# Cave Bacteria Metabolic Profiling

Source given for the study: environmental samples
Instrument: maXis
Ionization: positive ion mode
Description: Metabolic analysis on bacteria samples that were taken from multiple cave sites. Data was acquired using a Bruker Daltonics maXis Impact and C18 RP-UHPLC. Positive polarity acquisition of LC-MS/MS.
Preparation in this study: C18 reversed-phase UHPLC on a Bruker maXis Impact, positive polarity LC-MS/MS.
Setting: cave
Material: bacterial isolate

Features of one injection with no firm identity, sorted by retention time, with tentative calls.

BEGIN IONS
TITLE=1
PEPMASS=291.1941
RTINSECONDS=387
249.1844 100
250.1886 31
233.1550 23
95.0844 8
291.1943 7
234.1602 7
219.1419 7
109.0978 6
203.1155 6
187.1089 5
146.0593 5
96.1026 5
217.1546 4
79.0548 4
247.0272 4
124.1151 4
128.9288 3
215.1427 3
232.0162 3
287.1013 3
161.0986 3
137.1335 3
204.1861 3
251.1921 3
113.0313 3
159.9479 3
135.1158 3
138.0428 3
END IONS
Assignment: Best ion formula, uncertain: C18H27O3+. Estimated probability 0.87.
Peak assignments: 291.1943 C18H27O3+ precursor; 249.1844 C16H25O2+ loss of C2H2O; 233.1550 C15H21O2+ loss of C3H6O; 95.0844 C7H11+; 79.0548 C6H7+

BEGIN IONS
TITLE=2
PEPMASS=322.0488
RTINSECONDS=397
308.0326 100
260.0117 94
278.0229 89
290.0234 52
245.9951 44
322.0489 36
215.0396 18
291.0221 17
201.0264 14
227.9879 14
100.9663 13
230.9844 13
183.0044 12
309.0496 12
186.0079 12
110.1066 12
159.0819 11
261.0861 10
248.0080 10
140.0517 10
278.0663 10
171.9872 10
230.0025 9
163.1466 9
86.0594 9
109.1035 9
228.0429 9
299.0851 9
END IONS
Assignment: Neutral losses: CH4O to 290.0234, C3H9NO2 to 230.9844. Candidate ion formulas, none certain: C13H12N3O5S+ (79% of fragment height). Top candidate: [M+H]+ of C13H11N3O5S. Under C13H12N3O5S+: fragment formulas: 308.0326 C12H10N3O5S+, 290.0234 C12H8N3O4S+, 278.0229 C11H8N3O4S+, 260.0117 C11H6N3O3S+, 159.0819 C11H11O+. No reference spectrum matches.

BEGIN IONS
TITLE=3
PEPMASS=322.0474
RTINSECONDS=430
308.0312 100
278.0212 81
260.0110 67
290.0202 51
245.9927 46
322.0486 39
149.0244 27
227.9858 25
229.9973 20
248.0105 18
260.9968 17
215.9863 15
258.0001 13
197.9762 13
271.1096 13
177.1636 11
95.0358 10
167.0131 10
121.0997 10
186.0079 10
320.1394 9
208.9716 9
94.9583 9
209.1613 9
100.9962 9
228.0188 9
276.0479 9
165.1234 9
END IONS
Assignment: Neutral losses: CH4O to 290.0202. Candidate ion formulas, none certain: C15H13ClNO5+ (82% of fragment height). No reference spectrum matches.

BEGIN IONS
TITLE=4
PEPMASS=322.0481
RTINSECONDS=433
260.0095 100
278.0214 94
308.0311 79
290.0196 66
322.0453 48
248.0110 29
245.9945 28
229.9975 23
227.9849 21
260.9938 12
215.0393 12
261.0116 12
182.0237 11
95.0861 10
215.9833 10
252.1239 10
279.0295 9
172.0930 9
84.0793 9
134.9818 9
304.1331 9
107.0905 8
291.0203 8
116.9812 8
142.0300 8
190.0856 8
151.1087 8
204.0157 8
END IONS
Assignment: Neutral losses: CH4O to 290.0196. Low-mass fragments fit 95.0861 C7H11+, 84.0793 C5H10N+. Candidate ion formulas, none certain: C15H13ClNO5+ (84% of fragment height). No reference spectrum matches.

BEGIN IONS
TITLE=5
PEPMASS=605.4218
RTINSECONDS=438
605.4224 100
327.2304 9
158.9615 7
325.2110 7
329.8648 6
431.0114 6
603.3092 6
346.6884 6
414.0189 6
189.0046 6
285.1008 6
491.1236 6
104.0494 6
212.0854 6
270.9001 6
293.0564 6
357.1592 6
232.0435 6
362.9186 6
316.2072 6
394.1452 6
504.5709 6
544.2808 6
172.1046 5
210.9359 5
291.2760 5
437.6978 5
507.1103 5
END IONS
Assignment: Best ion formula, uncertain: C30H62NaO10+. Another ion of the same compound would help confirm this.

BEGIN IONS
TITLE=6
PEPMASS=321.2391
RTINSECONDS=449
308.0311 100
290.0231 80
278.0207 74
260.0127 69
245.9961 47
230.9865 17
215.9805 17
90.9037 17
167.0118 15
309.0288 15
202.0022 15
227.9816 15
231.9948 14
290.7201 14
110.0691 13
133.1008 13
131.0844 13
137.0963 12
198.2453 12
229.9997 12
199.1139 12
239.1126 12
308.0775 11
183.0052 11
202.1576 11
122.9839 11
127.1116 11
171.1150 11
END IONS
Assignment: Best ion formula, uncertain: C20H33O3+. This scan alone may not settle the call. Much of the strong signal is not assigned to this ion.

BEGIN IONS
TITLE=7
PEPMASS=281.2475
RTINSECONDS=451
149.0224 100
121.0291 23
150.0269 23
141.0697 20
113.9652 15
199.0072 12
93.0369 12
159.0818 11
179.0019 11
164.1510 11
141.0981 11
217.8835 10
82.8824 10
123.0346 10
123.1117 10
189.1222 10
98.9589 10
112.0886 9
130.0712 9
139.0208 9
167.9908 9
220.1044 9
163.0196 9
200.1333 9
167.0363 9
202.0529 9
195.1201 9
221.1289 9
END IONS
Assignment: Best ion formula, uncertain: C18H33O2+. This scan alone may not settle the call. Much of the strong signal is not assigned to this ion.

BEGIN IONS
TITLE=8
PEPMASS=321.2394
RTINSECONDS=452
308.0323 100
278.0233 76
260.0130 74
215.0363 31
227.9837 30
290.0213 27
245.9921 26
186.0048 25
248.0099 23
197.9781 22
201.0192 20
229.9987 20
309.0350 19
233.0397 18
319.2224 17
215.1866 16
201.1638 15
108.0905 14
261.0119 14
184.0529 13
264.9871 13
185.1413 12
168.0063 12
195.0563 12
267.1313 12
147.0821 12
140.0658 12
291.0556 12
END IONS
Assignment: Best ion formula, uncertain: C20H33O3+. This scan alone may not settle the call. Much of the strong signal is not assigned to this ion.

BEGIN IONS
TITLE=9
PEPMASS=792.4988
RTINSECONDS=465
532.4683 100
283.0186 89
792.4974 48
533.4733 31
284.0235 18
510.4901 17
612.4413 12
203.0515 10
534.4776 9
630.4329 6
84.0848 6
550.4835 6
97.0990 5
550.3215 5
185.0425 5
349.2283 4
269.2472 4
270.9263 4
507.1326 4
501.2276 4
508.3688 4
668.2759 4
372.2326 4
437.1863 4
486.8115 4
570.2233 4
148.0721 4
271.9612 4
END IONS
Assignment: Likely the lipid PI-Cer 32:0;O3 (C38H76NO12P, [M+Na]+). Estimated probability 0.81.
Peak assignments: 792.4974 C38H76NNaO12P+ precursor; 510.4901 C32H64NO3+; 269.2472 C17H33O2+; 148.0721 C7H11NNaO+

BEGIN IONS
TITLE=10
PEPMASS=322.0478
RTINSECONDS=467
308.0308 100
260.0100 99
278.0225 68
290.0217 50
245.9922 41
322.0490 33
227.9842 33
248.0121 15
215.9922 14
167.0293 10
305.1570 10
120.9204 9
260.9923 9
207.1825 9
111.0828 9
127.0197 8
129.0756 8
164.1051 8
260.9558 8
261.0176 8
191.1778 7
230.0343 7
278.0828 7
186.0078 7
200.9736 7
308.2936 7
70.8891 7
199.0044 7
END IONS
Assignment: Neutral losses: CH4O to 290.0217. Formula: undetermined. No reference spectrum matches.

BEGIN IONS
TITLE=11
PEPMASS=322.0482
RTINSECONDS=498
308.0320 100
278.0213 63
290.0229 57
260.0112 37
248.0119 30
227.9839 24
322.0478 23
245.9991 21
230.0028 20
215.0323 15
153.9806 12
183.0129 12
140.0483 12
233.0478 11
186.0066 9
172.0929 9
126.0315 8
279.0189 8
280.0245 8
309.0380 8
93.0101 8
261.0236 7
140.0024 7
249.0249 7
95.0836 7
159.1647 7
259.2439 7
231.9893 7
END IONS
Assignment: Neutral losses: CH4O to 290.0229. Candidate ion formulas, none certain: C13H12N3O5S+ (97% of fragment height). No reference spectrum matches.

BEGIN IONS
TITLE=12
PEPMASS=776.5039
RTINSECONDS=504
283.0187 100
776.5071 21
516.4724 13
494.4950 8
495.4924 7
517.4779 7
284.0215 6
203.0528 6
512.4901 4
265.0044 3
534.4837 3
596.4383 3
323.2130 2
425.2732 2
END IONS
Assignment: Tentatively the lipid PI-Cer 32:0;O2 (C38H76NO11P, [M+Na]+). Estimated probability 0.58.
Peak assignments: 776.5071 C38H76NNaO11P+ precursor; 494.4950 C32H64NO2+

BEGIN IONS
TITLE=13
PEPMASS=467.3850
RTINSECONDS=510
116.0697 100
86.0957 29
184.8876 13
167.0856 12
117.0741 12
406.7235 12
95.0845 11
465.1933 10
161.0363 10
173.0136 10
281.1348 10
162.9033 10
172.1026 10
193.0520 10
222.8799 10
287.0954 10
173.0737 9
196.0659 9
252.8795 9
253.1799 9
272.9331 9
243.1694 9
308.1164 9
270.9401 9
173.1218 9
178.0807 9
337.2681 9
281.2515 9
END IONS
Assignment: Best ion formula, uncertain: C27H51N2O4+. Estimated probability 0.58.
Peak assignments: 253.1799 C15H25O3+; 243.1694 C12H23N2O3+; 167.0856 C13H11+; 116.0697 C5H10NO2+; 95.0845 C7H11+; 86.0957 C5H12N+

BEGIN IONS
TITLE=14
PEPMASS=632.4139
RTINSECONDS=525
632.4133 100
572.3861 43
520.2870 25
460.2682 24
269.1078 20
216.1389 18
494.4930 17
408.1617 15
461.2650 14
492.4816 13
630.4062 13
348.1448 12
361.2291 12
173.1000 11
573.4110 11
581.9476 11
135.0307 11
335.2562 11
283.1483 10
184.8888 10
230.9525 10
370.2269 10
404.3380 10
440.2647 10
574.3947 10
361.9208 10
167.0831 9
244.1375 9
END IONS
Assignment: Best ion formula, uncertain: C34H59NNaO8+. This scan alone may not settle the call. Estimated probability 0.71.
Peak assignments: 573.4110 C33H58NaO6+ loss of CHNO2; 572.3861 C32H55NNaO6+ loss of C2H4O2; 520.2870 C26H43NNaO8+; 460.2682 C24H39NNaO6+; 408.1617 C18H27NNaO8+; 404.3380 C22H46NO5+; 370.2269 C19H32NO6+; 348.1448 C16H23NNaO6+; 216.1389 C14H18NO+

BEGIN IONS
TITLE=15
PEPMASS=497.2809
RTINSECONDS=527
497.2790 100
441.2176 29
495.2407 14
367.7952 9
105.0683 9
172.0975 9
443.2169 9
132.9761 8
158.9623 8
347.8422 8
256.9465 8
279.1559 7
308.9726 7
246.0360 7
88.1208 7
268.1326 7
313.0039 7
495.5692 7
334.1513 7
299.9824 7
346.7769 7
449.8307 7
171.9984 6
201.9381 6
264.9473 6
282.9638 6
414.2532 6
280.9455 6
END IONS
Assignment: Best ion formula, uncertain: C28H43NaO4P+. Another ion of the same compound would help confirm this.

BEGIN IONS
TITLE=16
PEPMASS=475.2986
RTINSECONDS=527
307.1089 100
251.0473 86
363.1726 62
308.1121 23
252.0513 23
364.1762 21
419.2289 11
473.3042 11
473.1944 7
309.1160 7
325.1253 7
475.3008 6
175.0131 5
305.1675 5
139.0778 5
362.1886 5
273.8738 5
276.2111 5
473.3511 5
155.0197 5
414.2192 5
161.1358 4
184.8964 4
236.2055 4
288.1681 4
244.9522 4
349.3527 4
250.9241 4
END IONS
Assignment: C28H44O4P+; most likely C28H43O4P as [M+H]+. No structure assigned. Estimated probability 0.86.
Peak assignments: 475.3008 C28H44O4P+ precursor; 363.1726 C20H28O4P+; 307.1089 C16H20O4P+
Structure candidates for C28H43O4P [M+H]+, most likely first: 0.30 bis(2,4-ditert-butylphenyl) hydrogen phosphate, CC(C)(C)c1ccc(OP(=O)(O)Oc2ccc(C(C)(C)C)cc2C(C)(C)C)c(C(C)(C)C)c1; 0.07 bis(2,6-ditert-butylphenyl) hydrogen phosphate, CC(C)(C)c1cccc(C(C)(C)C)c1OP(=O)(O)Oc1c(C(C)(C)C)cccc1C(C)(C)C; 0.04 CC(C)(C)CC(C)(C)c1ccc(OP(=O)(O)Oc2ccc(C(C)(C)CC(C)(C)C)cc2)cc1; 0.03 bis(3,5-ditert-butylphenyl) hydrogen phosphate, CC(C)(C)c1cc(OP(=O)(O)Oc2cc(C(C)(C)C)cc(C(C)(C)C)c2)cc(C(C)(C)C)c1; 0.56 other

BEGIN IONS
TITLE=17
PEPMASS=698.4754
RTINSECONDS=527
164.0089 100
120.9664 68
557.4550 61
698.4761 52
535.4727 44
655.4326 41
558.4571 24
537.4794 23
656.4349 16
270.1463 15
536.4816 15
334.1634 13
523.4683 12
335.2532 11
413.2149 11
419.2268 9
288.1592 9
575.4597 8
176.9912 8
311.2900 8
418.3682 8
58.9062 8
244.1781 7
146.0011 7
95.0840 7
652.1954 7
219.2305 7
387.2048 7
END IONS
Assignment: C36H70NNaO8P+; most likely C36H70NO8P as [M+Na]+. No structure assigned. Likely class: Glycerophospholipids. Estimated probability 0.75.
Peak assignments: 698.4761 C36H70NNaO8P+ precursor; 655.4326 C34H65NaO8P+ loss of C2H5N; 557.4550 C34H62NaO4+; 176.9912 C3H7NaO5P+; 146.0011 C4H5NO3P+

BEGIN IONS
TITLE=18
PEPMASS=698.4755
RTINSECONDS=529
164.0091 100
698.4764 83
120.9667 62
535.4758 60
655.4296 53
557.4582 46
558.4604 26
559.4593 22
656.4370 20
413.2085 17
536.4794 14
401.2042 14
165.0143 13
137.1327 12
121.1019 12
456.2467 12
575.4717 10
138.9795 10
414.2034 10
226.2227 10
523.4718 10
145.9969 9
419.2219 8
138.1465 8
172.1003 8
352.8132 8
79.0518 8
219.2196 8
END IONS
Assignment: C36H70NNaO8P+; most likely C36H70NO8P as [M+Na]+. No structure assigned. Estimated probability 0.75.
Peak assignments: 698.4764 C36H70NNaO8P+ precursor; 655.4296 C34H65NaO8P+ loss of C2H5N; 575.4717 C34H64NaO5+; 557.4582 C34H62NaO4+; 456.2467 C21H40NNaO6P+; 414.2034 C18H34NNaO6P+; 413.2085 C19H35NaO6P+; 401.2042 C18H35NaO6P+; 145.9969 C2H6NNaO3P+; 138.9795 C2H4O5P+; 137.1327 C10H17+; 121.1019 C9H13+

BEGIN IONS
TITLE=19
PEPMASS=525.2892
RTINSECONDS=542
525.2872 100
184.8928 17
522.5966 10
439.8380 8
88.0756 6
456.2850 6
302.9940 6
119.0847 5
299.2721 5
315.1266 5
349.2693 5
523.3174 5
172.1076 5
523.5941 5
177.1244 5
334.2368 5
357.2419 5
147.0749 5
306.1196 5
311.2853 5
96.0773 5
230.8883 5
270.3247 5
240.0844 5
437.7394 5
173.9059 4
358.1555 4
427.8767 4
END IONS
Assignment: Low-mass fragments fit 147.0749 C5H11N2O3+, 88.0756 C4H10NO+. Formula: undetermined. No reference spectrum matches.
